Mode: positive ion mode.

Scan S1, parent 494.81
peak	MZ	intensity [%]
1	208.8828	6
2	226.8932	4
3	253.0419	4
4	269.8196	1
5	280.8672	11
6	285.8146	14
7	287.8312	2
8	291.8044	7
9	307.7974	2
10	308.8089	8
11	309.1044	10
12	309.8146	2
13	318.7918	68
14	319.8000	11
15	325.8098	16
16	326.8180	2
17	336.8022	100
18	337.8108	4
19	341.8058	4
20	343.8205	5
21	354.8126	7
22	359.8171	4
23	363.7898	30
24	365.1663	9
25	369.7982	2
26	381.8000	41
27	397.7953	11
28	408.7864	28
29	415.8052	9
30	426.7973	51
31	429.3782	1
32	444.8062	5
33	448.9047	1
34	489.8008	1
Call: Likely inorganic or metal-containing ion. Confidence 0.80. tR 10.2 min.

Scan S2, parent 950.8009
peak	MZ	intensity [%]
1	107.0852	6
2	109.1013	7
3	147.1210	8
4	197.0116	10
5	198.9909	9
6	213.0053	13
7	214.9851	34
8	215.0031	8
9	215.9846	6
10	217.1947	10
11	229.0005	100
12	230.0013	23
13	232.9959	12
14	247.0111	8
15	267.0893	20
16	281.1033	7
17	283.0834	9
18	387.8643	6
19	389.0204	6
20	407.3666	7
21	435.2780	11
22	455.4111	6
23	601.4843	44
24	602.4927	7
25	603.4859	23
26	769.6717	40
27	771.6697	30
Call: By mass alone: 109.1013 C8H13+, 107.0852 C8H11+. tR 10.2 min.

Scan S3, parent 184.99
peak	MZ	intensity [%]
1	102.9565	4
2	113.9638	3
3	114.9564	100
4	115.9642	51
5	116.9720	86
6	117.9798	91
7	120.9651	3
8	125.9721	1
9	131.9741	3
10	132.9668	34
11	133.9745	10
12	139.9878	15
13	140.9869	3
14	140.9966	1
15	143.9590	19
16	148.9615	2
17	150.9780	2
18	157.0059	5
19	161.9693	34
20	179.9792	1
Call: Likely inorganic or metal-containing ion. Confidence 0.80. tR 10.1 min.

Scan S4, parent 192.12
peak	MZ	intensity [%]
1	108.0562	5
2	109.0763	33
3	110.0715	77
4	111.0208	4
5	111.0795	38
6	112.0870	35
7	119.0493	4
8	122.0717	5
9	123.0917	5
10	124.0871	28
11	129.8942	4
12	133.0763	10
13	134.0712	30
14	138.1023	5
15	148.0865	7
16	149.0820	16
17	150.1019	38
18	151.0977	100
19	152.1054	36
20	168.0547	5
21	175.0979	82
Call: By mass alone: 138.1023 C7H12N3+. tR 10.3 min.

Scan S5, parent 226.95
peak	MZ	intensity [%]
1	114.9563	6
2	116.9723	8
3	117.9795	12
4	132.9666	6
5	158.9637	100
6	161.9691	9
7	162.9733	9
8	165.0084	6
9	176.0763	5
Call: Likely inorganic or metal-containing ion. Confidence 0.80. tR 10.2 min.

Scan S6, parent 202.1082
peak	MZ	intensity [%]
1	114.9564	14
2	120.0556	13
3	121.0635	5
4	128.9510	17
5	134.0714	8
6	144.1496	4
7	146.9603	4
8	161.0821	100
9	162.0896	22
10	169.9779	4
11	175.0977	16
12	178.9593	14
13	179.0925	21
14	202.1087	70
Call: By mass alone: 161.0821 C8H9N4+, 120.0556 C6H6N3+. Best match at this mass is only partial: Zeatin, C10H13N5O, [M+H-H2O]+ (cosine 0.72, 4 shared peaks). tR 10.2 min.

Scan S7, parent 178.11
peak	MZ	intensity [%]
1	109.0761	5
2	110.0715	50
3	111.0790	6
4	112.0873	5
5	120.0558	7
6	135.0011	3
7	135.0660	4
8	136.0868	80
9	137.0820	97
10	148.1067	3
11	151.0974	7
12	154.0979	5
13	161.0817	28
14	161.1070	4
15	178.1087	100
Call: By mass alone: 137.0820 C6H9N4+, 136.0868 C7H10N3+, 109.0761 C6H9N2+. tR 10.1 min.

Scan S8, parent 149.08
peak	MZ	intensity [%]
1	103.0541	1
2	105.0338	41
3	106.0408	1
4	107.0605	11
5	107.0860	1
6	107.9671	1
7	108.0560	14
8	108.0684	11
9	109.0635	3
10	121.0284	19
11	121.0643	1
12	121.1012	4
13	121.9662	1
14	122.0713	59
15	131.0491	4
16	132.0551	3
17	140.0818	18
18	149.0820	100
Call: By mass alone: 132.0551 C7H6N3+. tR 10.2 min.

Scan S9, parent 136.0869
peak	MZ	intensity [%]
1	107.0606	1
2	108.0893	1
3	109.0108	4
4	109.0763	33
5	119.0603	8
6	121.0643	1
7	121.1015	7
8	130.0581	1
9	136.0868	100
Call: By mass alone: 119.0603 C7H7N2+, 109.0763 C6H9N2+. tR 10.2 min.

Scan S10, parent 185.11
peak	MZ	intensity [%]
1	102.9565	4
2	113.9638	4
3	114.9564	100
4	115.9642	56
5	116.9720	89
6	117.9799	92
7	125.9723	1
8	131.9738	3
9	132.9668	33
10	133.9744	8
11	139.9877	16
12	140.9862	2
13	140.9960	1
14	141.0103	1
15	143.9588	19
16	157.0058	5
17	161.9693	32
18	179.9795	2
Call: Likely inorganic or metal-containing ion. Confidence 0.80. tR 10.3 min.

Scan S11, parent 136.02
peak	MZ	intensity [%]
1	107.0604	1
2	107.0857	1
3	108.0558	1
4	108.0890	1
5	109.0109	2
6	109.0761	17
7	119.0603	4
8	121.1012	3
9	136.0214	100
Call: Not annotated. tR 10.2 min.

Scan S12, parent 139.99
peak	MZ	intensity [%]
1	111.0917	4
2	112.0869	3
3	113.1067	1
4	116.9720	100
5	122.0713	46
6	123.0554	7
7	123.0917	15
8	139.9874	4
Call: Not annotated. tR 10.2 min.

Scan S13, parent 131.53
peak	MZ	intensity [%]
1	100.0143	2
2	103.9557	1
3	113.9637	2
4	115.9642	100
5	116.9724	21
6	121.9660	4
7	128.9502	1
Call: Likely inorganic or metal-containing ion. Confidence 0.80. tR 10.3 min.

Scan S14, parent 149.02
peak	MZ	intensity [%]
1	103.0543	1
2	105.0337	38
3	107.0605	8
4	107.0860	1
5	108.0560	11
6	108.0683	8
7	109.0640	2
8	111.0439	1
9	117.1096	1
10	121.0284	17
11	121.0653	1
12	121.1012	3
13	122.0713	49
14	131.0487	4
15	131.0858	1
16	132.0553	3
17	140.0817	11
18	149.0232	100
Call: Unknown. tR 10.3 min.

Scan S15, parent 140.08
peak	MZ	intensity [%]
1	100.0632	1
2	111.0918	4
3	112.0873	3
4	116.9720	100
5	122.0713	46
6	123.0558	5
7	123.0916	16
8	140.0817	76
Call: By mass alone: 122.0713 C6H8N3+. tR 10.4 min.

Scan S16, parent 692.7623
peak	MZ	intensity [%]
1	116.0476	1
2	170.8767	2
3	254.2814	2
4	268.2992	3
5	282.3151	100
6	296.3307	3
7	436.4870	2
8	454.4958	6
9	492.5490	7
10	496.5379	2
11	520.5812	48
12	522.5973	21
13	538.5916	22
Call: Likely inorganic or metal-containing ion. Confidence 0.80. tR 10.4 min.

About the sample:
Organisms in the study include: Homo sapiens, Felis catus
Mass spectrometer: qExactive
Preparation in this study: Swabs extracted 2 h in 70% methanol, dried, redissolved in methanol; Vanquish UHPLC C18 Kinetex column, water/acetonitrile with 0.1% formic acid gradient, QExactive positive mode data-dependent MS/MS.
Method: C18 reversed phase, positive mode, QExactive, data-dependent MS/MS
Extract: 70% methanol swab extract
Study: Fermentation Festival Samples GNPS
Keywords: Fermentation
